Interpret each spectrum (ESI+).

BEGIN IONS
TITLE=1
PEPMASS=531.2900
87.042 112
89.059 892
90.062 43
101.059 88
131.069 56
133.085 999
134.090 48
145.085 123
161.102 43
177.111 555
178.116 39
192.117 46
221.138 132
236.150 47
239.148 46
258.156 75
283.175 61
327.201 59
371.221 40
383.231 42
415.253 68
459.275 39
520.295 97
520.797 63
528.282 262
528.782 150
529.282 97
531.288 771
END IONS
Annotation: Low-mass fragments fit 145.085 C7H13O3+, 133.085 C6H13O3+, 89.059 C4H9O2+. Commonly read as 133.085 (polyethylene glycol unit), 89.059 (polyethylene glycol unit), though other structures fit. It comes off at 3.2 min.

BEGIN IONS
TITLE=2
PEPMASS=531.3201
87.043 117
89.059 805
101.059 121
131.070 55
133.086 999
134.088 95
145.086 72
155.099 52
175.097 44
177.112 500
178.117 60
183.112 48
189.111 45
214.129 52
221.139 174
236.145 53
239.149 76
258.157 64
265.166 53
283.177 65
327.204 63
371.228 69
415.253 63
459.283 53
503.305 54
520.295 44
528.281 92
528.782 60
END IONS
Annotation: Low-mass fragments fit 145.086 C7H13O3+, 133.086 C6H13O3+, 131.070 C6H11O3+, 101.059 C5H9O2+, 89.059 C4H9O2+. Commonly read as 133.086 (polyethylene glycol unit), 89.059 (polyethylene glycol unit), though other structures fit. It comes off at 3.2 min.

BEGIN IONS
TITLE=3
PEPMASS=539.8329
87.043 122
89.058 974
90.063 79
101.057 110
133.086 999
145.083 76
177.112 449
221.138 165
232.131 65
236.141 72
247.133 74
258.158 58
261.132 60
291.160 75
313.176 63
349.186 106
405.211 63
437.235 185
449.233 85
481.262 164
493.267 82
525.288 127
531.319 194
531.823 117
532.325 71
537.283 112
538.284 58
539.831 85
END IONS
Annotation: Low-mass fragments fit 133.086 C6H13O3+, 87.043 C4H7O2+. Commonly read as 133.086 (polyethylene glycol unit), though other structures fit. It comes off at 3.2 min.

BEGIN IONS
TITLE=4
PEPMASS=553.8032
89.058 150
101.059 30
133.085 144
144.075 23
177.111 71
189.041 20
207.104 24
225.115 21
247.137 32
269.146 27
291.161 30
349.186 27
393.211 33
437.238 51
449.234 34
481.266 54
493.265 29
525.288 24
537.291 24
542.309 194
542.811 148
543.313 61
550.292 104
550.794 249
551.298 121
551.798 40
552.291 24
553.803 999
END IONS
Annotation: Low-mass fragments fit 144.075 C5H10N3O2+, 133.085 C6H13O3+. Commonly read as 133.085 (polyethylene glycol unit), though other structures fit. It comes off at 3.2 min.

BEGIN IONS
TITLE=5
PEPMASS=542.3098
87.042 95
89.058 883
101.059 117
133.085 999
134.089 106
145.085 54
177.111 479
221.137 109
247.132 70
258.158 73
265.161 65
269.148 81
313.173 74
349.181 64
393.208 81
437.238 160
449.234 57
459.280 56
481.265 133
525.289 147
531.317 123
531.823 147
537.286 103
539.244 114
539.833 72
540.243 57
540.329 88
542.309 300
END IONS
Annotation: Low-mass fragments fit 133.085 C6H13O3+, 101.059 C5H9O2+. Commonly read as 133.085 (polyethylene glycol unit), though other structures fit. It comes off at 3.2 min.

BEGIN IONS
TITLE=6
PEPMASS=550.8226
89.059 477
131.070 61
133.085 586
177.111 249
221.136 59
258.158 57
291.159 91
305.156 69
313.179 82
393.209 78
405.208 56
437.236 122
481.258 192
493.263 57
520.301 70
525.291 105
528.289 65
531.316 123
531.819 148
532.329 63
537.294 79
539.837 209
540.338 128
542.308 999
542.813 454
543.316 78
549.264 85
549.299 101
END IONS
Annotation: Low-mass fragments fit 131.070 C6H11O3+, 89.059 C4H9O2+. Commonly read as 89.059 (polyethylene glycol unit), though other structures fit. It comes off at 3.2 min.

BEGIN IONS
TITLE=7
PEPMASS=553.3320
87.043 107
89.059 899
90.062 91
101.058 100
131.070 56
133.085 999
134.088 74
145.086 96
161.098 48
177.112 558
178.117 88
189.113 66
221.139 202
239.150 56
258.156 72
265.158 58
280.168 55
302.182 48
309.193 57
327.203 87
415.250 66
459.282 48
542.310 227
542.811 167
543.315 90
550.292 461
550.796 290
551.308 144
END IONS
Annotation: Low-mass fragments fit 133.085 C6H13O3+, 131.070 C6H11O3+, 89.059 C4H9O2+, 87.043 C4H7O2+. Commonly read as 133.085 (polyethylene glycol unit), 89.059 (polyethylene glycol unit), though other structures fit. It comes off at 3.2 min.

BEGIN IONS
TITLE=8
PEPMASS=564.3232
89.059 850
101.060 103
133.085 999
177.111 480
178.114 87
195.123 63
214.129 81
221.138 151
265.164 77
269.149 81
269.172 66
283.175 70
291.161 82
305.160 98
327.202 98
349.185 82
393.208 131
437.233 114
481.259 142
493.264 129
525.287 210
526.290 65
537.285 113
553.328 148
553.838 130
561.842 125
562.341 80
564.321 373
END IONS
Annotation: Low-mass fragments fit 101.060 C5H9O2+, 89.059 C4H9O2+. Commonly read as 89.059 (polyethylene glycol unit), though other structures fit. It comes off at 3.2 min.

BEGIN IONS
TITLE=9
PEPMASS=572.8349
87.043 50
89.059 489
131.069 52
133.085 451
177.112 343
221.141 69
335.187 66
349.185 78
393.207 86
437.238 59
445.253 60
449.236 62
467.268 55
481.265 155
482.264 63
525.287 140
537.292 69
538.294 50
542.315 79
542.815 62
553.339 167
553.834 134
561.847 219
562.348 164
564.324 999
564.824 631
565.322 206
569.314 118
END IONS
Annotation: Low-mass fragments fit 133.085 C6H13O3+, 89.059 C4H9O2+. Commonly read as 133.085 (polyethylene glycol unit), 89.059 (polyethylene glycol unit), though other structures fit. It comes off at 3.2 min.

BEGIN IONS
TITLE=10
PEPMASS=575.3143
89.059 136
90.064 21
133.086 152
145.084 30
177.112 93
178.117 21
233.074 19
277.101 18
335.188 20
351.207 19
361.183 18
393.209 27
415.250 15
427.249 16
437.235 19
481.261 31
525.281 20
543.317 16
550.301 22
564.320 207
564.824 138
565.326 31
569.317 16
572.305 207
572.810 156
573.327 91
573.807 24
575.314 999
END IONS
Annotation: Low-mass fragments fit 133.086 C6H13O3+, 89.059 C4H9O2+. Commonly read as 133.086 (polyethylene glycol unit), 89.059 (polyethylene glycol unit), though other structures fit. It comes off at 3.3 min.

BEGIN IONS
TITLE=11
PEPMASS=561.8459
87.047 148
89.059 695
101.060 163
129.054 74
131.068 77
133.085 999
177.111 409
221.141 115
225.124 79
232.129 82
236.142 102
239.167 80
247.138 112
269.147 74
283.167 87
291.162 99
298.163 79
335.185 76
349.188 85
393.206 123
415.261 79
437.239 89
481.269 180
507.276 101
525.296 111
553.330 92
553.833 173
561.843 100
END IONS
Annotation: Low-mass fragments fit 133.085 C6H13O3+, 129.054 C6H9O3+, 101.060 C5H9O2+, 89.059 C4H9O2+. Commonly read as 133.085 (polyethylene glycol unit), 89.059 (polyethylene glycol unit), though other structures fit. It comes off at 3.3 min.

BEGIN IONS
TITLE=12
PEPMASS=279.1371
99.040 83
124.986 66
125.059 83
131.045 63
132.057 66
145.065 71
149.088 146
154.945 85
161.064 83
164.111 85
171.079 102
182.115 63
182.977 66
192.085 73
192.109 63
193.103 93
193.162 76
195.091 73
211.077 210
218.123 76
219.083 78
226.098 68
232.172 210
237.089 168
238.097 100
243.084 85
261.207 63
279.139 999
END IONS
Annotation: Neutral losses: C3H6 to 237.089. It comes off at 3.3 min.

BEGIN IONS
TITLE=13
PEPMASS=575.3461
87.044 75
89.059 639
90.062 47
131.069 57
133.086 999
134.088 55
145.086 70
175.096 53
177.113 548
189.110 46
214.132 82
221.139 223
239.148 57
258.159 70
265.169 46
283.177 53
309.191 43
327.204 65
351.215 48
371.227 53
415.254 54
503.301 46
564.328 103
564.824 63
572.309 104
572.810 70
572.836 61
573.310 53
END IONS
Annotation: Low-mass fragments fit 145.086 C7H13O3+, 133.086 C6H13O3+, 89.059 C4H9O2+, 87.044 C4H7O2+. Commonly read as 133.086 (polyethylene glycol unit), 89.059 (polyethylene glycol unit), though other structures fit. It comes off at 3.3 min.

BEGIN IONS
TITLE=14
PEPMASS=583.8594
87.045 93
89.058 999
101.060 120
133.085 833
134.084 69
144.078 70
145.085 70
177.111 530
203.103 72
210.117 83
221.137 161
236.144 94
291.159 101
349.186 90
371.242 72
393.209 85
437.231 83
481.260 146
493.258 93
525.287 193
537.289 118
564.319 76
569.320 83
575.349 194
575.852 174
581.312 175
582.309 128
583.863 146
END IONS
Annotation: Low-mass fragments fit 145.085 C7H13O3+, 101.060 C5H9O2+. It comes off at 3.3 min.

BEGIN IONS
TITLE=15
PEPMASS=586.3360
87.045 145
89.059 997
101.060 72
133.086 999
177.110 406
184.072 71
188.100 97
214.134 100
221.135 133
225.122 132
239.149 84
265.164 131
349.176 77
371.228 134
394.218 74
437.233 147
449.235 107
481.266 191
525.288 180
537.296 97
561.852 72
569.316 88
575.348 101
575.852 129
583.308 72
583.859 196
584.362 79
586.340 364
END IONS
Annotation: Low-mass fragments fit 133.086 C6H13O3+, 101.060 C5H9O2+. Commonly read as 133.086 (polyethylene glycol unit), though other structures fit. It comes off at 3.3 min.

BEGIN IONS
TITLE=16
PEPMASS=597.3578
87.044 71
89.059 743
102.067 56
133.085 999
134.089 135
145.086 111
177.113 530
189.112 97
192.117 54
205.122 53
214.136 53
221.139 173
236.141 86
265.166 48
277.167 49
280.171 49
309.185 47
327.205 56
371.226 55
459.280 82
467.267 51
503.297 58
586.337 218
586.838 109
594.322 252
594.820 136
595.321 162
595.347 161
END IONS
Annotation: Low-mass fragments fit 133.085 C6H13O3+, 89.059 C4H9O2+, 87.044 C4H7O2+. Commonly read as 133.085 (polyethylene glycol unit), 89.059 (polyethylene glycol unit), though other structures fit. It comes off at 3.3 min.

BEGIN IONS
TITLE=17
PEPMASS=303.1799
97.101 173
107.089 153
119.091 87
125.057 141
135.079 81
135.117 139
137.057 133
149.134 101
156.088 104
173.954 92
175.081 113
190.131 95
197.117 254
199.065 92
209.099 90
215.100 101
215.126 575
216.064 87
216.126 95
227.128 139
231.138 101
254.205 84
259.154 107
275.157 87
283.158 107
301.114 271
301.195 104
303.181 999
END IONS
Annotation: Low-mass fragments fit 135.117 C10H15+, 97.101 C7H13+. It comes off at 3.3 min.

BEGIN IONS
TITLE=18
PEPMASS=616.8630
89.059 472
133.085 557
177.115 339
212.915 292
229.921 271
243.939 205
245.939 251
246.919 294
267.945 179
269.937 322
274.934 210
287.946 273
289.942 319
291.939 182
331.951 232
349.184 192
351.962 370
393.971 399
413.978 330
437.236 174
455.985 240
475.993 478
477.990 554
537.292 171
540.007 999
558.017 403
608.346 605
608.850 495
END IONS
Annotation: Reads as inorganic or metal-containing ion. This scan alone may not settle the call. Confidence 0.78. It comes off at 3.3 min.

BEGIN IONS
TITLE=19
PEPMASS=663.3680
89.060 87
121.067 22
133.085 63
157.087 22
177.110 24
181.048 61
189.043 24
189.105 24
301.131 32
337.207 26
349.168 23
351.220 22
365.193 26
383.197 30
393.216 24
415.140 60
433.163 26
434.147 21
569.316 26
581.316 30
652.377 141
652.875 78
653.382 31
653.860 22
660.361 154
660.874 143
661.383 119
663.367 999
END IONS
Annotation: Best ion formula, uncertain: C34H56NaO11+. This ion alone may not settle the call. It comes off at 3.4 min.
